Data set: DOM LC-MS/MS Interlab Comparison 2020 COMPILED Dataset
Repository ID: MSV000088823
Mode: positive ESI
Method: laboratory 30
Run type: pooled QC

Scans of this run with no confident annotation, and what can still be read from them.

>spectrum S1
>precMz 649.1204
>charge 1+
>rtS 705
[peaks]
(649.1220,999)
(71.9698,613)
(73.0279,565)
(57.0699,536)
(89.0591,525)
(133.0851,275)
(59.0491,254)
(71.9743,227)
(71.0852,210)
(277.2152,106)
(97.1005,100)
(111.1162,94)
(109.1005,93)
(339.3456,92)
By mass alone: 133.0851 C6H13O3+, 111.1162 C8H15+, 109.1005 C8H13+, 97.1005 C7H13+, 89.0591 C4H9O2+, 73.0279 C3H5O2+, 71.0852 C5H11+, 59.0491 C3H7O+, 57.0699 C4H9+. Often a marker: 133.0851 (polyethylene glycol unit), 89.0591 (polyethylene glycol unit); isomers are possible.

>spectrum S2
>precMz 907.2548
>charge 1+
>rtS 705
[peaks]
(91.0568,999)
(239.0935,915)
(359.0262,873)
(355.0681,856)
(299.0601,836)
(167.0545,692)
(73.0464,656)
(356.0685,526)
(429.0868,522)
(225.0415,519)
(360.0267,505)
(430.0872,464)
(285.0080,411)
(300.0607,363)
Reads as siloxane background ion.

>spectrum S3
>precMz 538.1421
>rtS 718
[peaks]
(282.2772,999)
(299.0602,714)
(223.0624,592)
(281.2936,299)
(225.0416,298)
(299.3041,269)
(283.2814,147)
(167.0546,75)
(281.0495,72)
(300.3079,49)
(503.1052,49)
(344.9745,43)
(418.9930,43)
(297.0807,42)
Reads as siloxane background ion.
